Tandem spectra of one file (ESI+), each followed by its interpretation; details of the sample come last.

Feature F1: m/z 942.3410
689.212 / 100
163.058 / 29 <C6H11O5+>
204.085 / 27 <C8H14NO5+>
690.213 / 18
938.819 / 18
527.156 / 18
439.142 / 16
366.137 / 15 <C14H24NO10+>
145.048 / 12 <C6H9O4+>
147.111 / 11 <C6H15N2O2+>
Assignment: Best ion formula, uncertain: C34H60N3O27+. Observed at 0.2 min.

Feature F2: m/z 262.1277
130.048 / 100 <C5H8NO3+>
86.094 / 56 <C5H12N+>
202.105 / 52 <C9H16NO4+ loss of C2H4O2>
84.080 / 52 <C5H10N+>
84.043 / 47 <C4H6NO+>
110.068 / 42
122.068 / 38
152.068 / 38 <C8H10NO2+>
132.100 / 31 <C6H14NO2+>
215.138 / 28
Assignment: Likely formula C11H19NO6 ([M+H]+, ion C11H20NO6+). Observed at 0.3 min.
Chance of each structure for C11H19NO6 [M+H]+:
  COC(=O)CCC(NC(=O)OC(C)(C)C)C(=O)O: 0.10
  Leucinopine, CC(C)CC(NC(CCC(=O)O)C(=O)O)C(=O)O: 0.05
  not listed: 0.85

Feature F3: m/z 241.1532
241.153 / 100 <C12H21N2O3+ precursor>
196.095 / 11 <C10H14NO3+ loss of C2H7N>
84.079 / 8 <C5H10N+>
136.074 / 6 <C8H10NO+>
128.106 / 4 <C7H14NO+>
144.101 / 2 <C7H14NO2+ loss of C5H7NO>
110.069 / 2
119.046 / 2
168.099 / 2 <C9H14NO2+ loss of C3H7NO>
163.083 / 2
Assignment: Likely formula C12H20N2O3 ([M+H]+, ion C12H21N2O3+). Observed at 0.4 min.

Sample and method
Organism or sample type: Mus musculus
Instrument: maXis
Study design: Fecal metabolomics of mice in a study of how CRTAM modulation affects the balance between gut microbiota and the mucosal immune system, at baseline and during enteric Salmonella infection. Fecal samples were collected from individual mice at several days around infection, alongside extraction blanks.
This injection: health: healthy; treatment: Salmonella infection; material: feces; method: C18 reverse phase, positive ESI, Bruker maXis Impact; sex: female; time: day 0; extract: 50% methanol
Project: SEED - Mouse Fecal Samples
